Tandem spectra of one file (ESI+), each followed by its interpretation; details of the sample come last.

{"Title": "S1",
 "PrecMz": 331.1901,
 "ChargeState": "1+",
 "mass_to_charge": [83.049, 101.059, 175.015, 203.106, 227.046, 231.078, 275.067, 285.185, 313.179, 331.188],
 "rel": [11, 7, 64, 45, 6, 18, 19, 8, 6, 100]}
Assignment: The ion is C20H27O4+. RT 8.4 min.

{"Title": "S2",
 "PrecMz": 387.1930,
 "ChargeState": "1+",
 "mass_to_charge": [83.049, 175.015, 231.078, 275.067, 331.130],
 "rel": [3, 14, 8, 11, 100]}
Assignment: Tentative composition C21H32KO4+. Another ion of the same compound would help confirm this. Confidence 0.63. RT 8.4 min.
Assigned peaks: 331.130 = C17H24KO4+ (loss of C4H8); 275.067 = C13H16KO4+ (loss of C8H16); 231.078 = C12H16KO2+ (loss of C9H16O2); 175.015 = C8H8KO2+

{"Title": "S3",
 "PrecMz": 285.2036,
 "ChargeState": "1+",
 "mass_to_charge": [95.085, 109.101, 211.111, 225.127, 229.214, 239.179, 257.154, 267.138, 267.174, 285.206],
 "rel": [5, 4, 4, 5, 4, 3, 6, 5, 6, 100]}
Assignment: Fragments with one fitting formula: 109.101 C8H13+, 95.085 C7H11+. RT 8.4 min.

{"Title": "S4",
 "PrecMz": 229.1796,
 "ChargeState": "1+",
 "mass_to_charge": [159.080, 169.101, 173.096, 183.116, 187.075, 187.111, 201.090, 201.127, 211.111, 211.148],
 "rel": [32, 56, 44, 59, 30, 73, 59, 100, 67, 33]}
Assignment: Unknown. RT 8.5 min.

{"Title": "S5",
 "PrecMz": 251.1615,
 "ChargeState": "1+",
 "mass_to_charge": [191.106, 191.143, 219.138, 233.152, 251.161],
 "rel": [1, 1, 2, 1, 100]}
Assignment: Tentative composition C13H24NaO3+. RT 8.5 min.

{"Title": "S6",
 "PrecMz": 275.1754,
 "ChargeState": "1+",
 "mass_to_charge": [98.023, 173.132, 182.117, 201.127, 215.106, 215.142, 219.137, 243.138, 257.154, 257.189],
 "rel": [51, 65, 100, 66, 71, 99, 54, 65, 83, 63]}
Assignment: Tentative composition C16H23N2O2+. A better scan would help confirm this. RT 8.5 min.

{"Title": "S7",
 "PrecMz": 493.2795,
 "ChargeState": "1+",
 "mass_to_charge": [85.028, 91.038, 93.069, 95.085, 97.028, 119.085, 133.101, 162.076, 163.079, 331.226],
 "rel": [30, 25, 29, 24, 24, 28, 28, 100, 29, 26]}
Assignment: The ion is C27H41O8+. Confidence 0.97. RT 8.6 min.
Assigned peaks: 331.226 = C21H31O3+ (loss of C6H10O5); 133.101 = C10H13+; 119.085 = C9H11+; 97.028 = C5H5O2+; 95.085 = C7H11+; 93.069 = C7H9+; 91.038 = C3H7O3+; 85.028 = C4H5O2+

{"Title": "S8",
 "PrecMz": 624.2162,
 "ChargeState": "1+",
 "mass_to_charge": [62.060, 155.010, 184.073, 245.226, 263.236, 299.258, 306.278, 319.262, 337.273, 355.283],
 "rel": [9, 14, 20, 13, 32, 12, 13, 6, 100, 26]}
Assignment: Candidate ion formulas, none certain: C24H39N3O14P+ 0.09. Fragments with one fitting formula: 62.060 C2H8NO+. RT 8.6 min.

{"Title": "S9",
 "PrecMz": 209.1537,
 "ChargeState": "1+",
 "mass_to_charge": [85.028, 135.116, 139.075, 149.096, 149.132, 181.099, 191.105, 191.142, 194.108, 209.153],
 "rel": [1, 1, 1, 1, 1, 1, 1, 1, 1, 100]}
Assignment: The ion is C13H21O2+. Confidence 0.98. RT 8.6 min.
Possible structures for C13H20O2 [M+H]+ (probability): 5-nonylidenefuran-2-one, CCCCCCCCC=C1C=CC(=O)O1 (0.14); other (0.86)
Assigned peaks: 209.153 = C13H21O2+ (precursor); 191.142 = C13H19O+ (loss of H2O); 149.132 = C11H17+ (loss of C2H4O2); 149.096 = C10H13O+ (loss of C3H8O); 139.075 = C8H11O2+ (loss of C5H10); 135.116 = C10H15+ (loss of C3H6O2); 85.028 = C4H5O2+ (loss of C9H16)

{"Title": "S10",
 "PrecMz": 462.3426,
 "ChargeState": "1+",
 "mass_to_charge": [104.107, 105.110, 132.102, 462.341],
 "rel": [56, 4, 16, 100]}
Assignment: [M+H]+ of C24H47NO7; a weak lead is LDGCC 14:0, CCCCCCCCCCCCCC(=O)OCC(O)COC(OCC[N+](C)(C)C)C(=O)[O-] or something close to it. Confidence 0.63. RT 8.7 min.
Possible structures for C24H47NO7 [M+H]+ (probability): LDGCC 14:0, CCCCCCCCCCCCCC(=O)OCC(O)COC(OCC[N+](C)(C)C)C(=O)[O-] (0.63); other (0.37)
Assigned peaks: 462.341 = C24H48NO7+ (precursor); 132.102 = C6H14NO2+; 104.107 = C5H14NO+

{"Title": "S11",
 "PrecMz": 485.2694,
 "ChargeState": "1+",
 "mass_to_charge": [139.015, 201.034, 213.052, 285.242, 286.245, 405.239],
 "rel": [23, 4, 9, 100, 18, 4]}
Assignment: Candidate ion formulas, none certain: C22H46O7PS+ 0.48. RT 8.7 min.

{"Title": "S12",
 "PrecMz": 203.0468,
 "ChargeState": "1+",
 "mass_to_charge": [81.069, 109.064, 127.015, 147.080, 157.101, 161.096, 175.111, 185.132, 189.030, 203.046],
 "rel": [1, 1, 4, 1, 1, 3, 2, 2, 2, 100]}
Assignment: Tentative composition C8H12O4P+. RT 8.8 min.

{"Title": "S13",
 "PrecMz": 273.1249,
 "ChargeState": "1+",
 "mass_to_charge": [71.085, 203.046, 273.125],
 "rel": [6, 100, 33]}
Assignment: Tentative composition C15H22KO2+. Another ion of the same compound would help confirm this. Confidence 0.63. RT 8.8 min.
Assigned peaks: 273.125 = C15H22KO2+ (precursor); 203.046 = C10H12KO2+ (loss of C5H10); 71.085 = C5H11+

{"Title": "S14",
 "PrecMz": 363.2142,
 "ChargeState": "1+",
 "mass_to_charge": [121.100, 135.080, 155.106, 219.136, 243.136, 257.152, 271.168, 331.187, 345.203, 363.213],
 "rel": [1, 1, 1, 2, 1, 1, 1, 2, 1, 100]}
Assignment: Tentative composition C19H32NaO5+. Confidence 0.63. RT 8.8 min.
Assigned peaks: 363.213 = C19H32NaO5+ (precursor); 345.203 = C19H30NaO4+ (loss of H2O); 331.187 = C18H28NaO4+ (loss of CH4O); 271.168 = C18H23O2+ (loss of CH9NaO3); 257.152 = C17H21O2+ (loss of C2H11NaO3); 243.136 = C14H20NaO2+ (loss of C5H12O3); 155.106 = C9H15O2+; 135.080 = C9H11O+; 121.100 = C9H13+

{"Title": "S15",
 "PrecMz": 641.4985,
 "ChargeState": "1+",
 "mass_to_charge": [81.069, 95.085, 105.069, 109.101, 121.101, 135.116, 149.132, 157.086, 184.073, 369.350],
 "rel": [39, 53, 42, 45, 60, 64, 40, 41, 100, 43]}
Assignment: Fragments with one fitting formula: 157.086 C8H13O3+, 149.132 C11H17+, 135.116 C10H15+, 121.101 C9H13+, 109.101 C8H13+, 105.069 C8H9+, 95.085 C7H11+, 81.069 C6H9+. RT 8.8 min.

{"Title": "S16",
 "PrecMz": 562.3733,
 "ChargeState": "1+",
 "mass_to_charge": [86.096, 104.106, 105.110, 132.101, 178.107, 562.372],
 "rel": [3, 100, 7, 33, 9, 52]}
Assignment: [M+H]+ of C32H51NO7; a weak lead is LDGCC 22:6, CCC=CCC=CCC=CCC=CCC=CCC=CCCC(=O)OCC(O)COC(OCC[N+](C)(C)C)C(=O)[O-] or something close to it. Confidence 0.65. RT 8.9 min.
Possible structures for C32H51NO7 [M+H]+ (probability): LDGCC 22:6, CCC=CCC=CCC=CCC=CCC=CCC=CCCC(=O)OCC(O)COC(OCC[N+](C)(C)C)C(=O)[O-] (0.65); CCC=CCC=CCC=CCC=CCC=CCC=CCCC(=O)OC(CO)COC(OCC[N+](C)(C)C)C(=O)[O-] (in silico) (0.03); other (0.32)
Assigned peaks: 562.372 = C32H52NO7+ (precursor); 178.107 = C7H16NO4+; 132.101 = C6H14NO2+; 104.106 = C5H14NO+

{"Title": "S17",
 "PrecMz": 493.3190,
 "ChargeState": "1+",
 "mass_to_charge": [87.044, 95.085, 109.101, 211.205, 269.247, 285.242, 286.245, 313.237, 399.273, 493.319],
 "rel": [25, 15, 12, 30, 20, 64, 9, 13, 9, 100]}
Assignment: Candidate ion formulas, none certain: C25H49O7S+ 0.80. Top candidate: [M+H]+ of C25H48O7S. Assuming C25H49O7S+: peaks explained: 399.273 C22H39O6+, 313.237 C18H33O4+, 285.242 C17H33O3+, 269.247 C17H33O2+, 211.205 C14H27O+, 109.101 C8H13+, 95.085 C7H11+, 87.044 C4H7O2+. RT 8.9 min.

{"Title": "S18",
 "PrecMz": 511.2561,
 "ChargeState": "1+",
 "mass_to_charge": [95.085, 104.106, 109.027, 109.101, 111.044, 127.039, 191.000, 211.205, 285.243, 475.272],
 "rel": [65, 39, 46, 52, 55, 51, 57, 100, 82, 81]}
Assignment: Fragments with one fitting formula: 127.039 C6H7O3+, 111.044 C6H7O2+, 109.101 C8H13+, 104.106 C5H14NO+, 95.085 C7H11+. Possible markers: 104.106 (choline). RT 8.9 min.

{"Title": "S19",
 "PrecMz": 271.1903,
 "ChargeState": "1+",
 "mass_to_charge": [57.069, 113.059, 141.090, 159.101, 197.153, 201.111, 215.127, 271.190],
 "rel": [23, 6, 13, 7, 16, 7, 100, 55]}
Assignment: C15H27O4+; most likely C15H26O4 as [M+H]+. No structure assigned. Confidence 0.87. RT 9.0 min.
Assigned peaks: 271.190 = C15H27O4+ (precursor); 215.127 = C11H19O4+ (loss of C4H8); 201.111 = C10H17O4+ (loss of C5H10); 197.153 = C12H21O2+ (loss of C3H6O2); 159.101 = C8H15O3+ (loss of C7H12O); 141.090 = C8H13O2+ (loss of C7H14O2); 113.059 = C6H9O2+ (loss of C9H18O2); 57.069 = C4H9+

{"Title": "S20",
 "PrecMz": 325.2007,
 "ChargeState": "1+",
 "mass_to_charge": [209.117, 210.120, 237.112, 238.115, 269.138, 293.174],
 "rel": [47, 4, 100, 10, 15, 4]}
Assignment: C18H29O5+; most likely C18H28O5 as [M+H]+. No structure assigned. Confidence 0.82. RT 9.1 min.
Assigned peaks: 269.138 = C14H21O5+ (loss of C4H8); 237.112 = C13H17O4+ (loss of C5H12O); 209.117 = C12H17O3+ (loss of C6H12O2)

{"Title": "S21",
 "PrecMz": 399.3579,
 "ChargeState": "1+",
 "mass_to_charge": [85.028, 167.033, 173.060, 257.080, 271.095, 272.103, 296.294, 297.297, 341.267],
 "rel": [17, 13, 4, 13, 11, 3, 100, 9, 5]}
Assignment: Likely pendecamaine, CCCCCCCCCCCCCCCC(=O)NCCC[N+](C)(C)CC(=O)[O-] or a close isomer (C23H46N2O3, [M+H]+). Confidence 0.78. RT 9.2 min.
Possible structures for C23H46N2O3 [M+H]+ (probability): pendecamaine, CCCCCCCCCCCCCCCC(=O)NCCC[N+](C)(C)CC(=O)[O-] (0.78); other (0.22)
Assigned peaks: 296.294 = C19H38NO+ (loss of C4H9NO2); 85.028 = C4H5O2+

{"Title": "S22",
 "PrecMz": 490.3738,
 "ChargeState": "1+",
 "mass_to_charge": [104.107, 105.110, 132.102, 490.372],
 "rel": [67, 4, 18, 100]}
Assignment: Likely LDGCC 16:0, CCCCCCCCCCCCCCCC(=O)OCC(O)COC(OCC[N+](C)(C)C)C(=O)[O-] or a close isomer (C26H51NO7, [M+H]+). Confidence 0.84. RT 9.2 min.
Possible structures for C26H51NO7 [M+H]+ (probability): LDGCC 16:0, CCCCCCCCCCCCCCCC(=O)OCC(O)COC(OCC[N+](C)(C)C)C(=O)[O-] (0.84); other (0.16)
Assigned peaks: 490.372 = C26H52NO7+ (precursor); 132.102 = C6H14NO2+; 104.107 = C5H14NO+

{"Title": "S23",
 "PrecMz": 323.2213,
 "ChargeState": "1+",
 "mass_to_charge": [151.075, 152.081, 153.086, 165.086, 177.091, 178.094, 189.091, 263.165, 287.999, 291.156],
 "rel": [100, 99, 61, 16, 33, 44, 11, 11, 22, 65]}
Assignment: The ion is C19H31O4+. A better scan would help confirm this. RT 9.2 min.

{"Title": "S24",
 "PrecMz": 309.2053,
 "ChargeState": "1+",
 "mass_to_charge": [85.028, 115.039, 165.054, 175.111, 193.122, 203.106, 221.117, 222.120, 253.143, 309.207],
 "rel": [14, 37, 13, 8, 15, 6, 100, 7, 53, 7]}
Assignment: C18H29O4+; most likely C18H28O4 as [M+H]+. No structure assigned. Confidence 0.82. RT 9.3 min.
Assigned peaks: 309.207 = C18H29O4+ (precursor); 253.143 = C14H21O4+ (loss of C4H8); 221.117 = C13H17O3+ (loss of C5H12O); 193.122 = C12H17O2+ (loss of C6H12O2); 175.111 = C12H15O+ (loss of C6H14O3); 165.054 = C9H9O3+ (loss of C9H20O); 115.039 = C5H7O3+ (loss of C13H22O); 85.028 = C4H5O2+

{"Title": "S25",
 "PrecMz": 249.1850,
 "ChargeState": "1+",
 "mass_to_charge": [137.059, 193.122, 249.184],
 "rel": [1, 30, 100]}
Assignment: C16H25O2+; most likely C16H24O2 as [M+H]+. No structure assigned. Confidence 0.78. RT 9.4 min.
Possible structures for C16H24O2 [M+H]+ (probability): 3',5'-Bis(tert-butyl)-4'-hydroxyacetophenone, CC(=O)c1cc(C(C)(C)C)c(O)c(C(C)(C)C)c1 (0.33); other (0.67)
Assigned peaks: 249.184 = C16H25O2+ (precursor); 193.122 = C12H17O2+ (loss of C4H8)

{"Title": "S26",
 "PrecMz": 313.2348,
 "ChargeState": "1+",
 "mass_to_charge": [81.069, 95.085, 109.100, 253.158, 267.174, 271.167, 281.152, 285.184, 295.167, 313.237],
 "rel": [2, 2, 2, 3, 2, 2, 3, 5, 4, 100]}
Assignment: Fragments with one fitting formula: 109.100 C8H13+, 95.085 C7H11+, 81.069 C6H9+. RT 9.5 min.

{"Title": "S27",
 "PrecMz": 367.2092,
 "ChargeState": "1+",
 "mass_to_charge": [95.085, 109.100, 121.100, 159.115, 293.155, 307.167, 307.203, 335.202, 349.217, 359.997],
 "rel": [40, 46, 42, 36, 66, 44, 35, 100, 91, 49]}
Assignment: Tentative composition C18H32NaO6+. A better scan would help confirm this. Confidence 0.85. RT 9.6 min.
Assigned peaks: 159.115 = C12H15+; 121.100 = C9H13+; 109.100 = C8H13+; 95.085 = C7H11+

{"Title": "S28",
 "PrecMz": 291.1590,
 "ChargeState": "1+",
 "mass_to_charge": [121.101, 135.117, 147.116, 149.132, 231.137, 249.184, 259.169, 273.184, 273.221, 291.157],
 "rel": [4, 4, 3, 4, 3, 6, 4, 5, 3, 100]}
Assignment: The ion is C17H23O4+. Confidence 0.92. RT 9.6 min.
Assigned peaks: 291.157 = C17H23O4+ (precursor); 231.137 = C15H19O2+ (loss of C2H4O2); 149.132 = C11H17+ (loss of C6H6O4); 147.116 = C11H15+ (loss of C6H8O4); 135.117 = C10H15+ (loss of C7H8O4); 121.101 = C9H13+ (loss of C8H10O4)

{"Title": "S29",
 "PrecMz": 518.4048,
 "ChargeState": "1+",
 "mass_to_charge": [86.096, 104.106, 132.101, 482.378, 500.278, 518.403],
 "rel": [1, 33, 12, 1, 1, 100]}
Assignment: [M+H]+ of C28H55NO7; a weak lead is LDGCC 18:0, CCCCCCCCCCCCCCCCCC(=O)OCC(O)COC(OCC[N+](C)(C)C)C(=O)[O-] or something close to it. Confidence 0.60. RT 9.6 min.
Possible structures for C28H55NO7 [M+H]+ (probability): LDGCC 18:0, CCCCCCCCCCCCCCCCCC(=O)OCC(O)COC(OCC[N+](C)(C)C)C(=O)[O-] (0.60); other (0.40)
Assigned peaks: 518.403 = C28H56NO7+ (precursor); 132.101 = C6H14NO2+; 104.106 = C5H14NO+

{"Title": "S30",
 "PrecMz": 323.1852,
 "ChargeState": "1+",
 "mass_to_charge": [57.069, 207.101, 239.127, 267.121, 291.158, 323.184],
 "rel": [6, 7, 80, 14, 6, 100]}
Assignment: Tentative composition C18H27O5+. Confidence 0.80. RT 9.7 min.
Possible structures for C18H26O5 [M+H]+ (probability): C=C1CC2(COC(=O)C(C)(C)C)CC1C(=O)CC2CC(=O)OC (0.06); COC(=O)CCCC=CCC1=CC(OC2CCCCO2)CC1=O (0.04); other (0.90)
Assigned peaks: 323.184 = C18H27O5+ (precursor); 291.158 = C17H23O4+ (loss of CH4O); 267.121 = C14H19O5+ (loss of C4H8); 239.127 = C13H19O4+ (loss of C5H8O); 207.101 = C12H15O3+ (loss of C6H12O2); 57.069 = C4H9+

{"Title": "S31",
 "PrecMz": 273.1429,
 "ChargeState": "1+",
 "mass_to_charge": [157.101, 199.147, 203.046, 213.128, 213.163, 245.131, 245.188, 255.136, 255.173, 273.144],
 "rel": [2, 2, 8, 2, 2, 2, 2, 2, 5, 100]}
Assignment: Fragments with one fitting formula: 157.101 C12H13+. RT 9.7 min.

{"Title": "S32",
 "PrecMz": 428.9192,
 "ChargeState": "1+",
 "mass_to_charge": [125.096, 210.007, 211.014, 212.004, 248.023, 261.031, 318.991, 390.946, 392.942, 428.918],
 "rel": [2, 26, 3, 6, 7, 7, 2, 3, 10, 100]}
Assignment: Mass differences fit HCl to 392.942. Fragments with one fitting formula: 125.096 C8H13O+. RT 9.7 min.

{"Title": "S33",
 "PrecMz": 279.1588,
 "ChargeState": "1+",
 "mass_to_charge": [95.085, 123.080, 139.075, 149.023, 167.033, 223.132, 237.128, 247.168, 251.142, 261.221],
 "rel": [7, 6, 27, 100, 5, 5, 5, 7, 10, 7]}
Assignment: C16H23O4+; most likely C16H22O4 as [M+H]+. No structure assigned. Likely class: Benzene and substituted derivatives. Confidence 1.00. RT 9.7 min.
Possible structures for C16H22O4 [M+H]+ (probability): Dibutyl phthalate, CCCCOC(=O)c1ccccc1C(=O)OCCCC (0.16); ditert-butyl benzene-1,4-dicarboxylate, CC(C)(C)OC(=O)c1ccc(C(=O)OC(C)(C)C)cc1 (0.06); Di-tert-butyl phthalate, CC(C)(C)OC(=O)c1ccccc1C(=O)OC(C)(C)C (0.05); Diisobutyl phthalate, CC(C)COC(=O)c1ccccc1C(=O)OCC(C)C (0.05); di-sec-butyl phthalate, CCC(C)OC(=O)c1ccccc1C(=O)OC(C)CC (0.03); other (0.65)
Assigned peaks: 223.132 = C13H19O3+ (loss of C3H4O); 167.033 = C8H7O4+ (loss of C8H16); 149.023 = C8H5O3+ (loss of C8H18O); 139.075 = C8H11O2+ (loss of C8H12O2); 123.080 = C8H11O+ (loss of C8H12O3); 95.085 = C7H11+ (loss of C9H12O4)

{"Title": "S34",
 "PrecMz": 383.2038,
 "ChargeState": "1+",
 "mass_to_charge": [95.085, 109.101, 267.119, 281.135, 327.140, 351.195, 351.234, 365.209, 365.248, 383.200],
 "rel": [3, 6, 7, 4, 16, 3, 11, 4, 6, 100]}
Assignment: [M+Na]+ of C18H32O7; best candidate, uncertain: Tributyl citrate, CCCCOC(=O)CC(O)(CC(=O)OCCCC)C(=O)OCCCC. Confidence 0.68. RT 9.7 min.
Possible structures for C18H32O7 [M+Na]+ (probability): Tributyl citrate, CCCCOC(=O)CC(O)(CC(=O)OCCCC)C(=O)OCCCC (0.68); tris(2-methylpropyl) 2-hydroxypropane-1,2,3-tricarboxylate, CC(C)COC(=O)CC(O)(CC(=O)OCC(C)C)C(=O)OCC(C)C (0.10); dibutyl 2-(1-butylperoxyethenyl)-2-hydroxybutanedioate, C=C(OOCCCC)C(O)(CC(=O)OCCCC)C(=O)OCCCC (0.05); other (0.17)
Assigned peaks: 383.200 = C18H32NaO7+ (precursor); 327.140 = C14H24NaO7+ (loss of C4H8); 281.135 = C13H22NaO5+ (loss of C5H10O2); 267.119 = C12H20NaO5+ (loss of C6H12O2); 109.101 = C8H13+; 95.085 = C7H11+

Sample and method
Source given for the study: environmental samples
Acquired on: LTQ Orbitrap Elite
Study design: Coastal water and aerosol were sampled near a polluted river mouth and a reference pier to test whether coastal water pollution transfers to the air in sea spray aerosol. Non-targeted LC-MS/MS profiled dissolved organic matter in water and aerosol extracts from several sites.
Preparation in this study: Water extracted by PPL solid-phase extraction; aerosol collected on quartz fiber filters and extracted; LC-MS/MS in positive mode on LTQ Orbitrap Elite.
This injection: extract: PPL solid-phase extraction; method: LC-MS/MS positive mode, LTQ Orbitrap Elite; setting: surf zone; latitude and longitude as deposited: 32.87 N, 117.26 W; material: seawater or river water
Project: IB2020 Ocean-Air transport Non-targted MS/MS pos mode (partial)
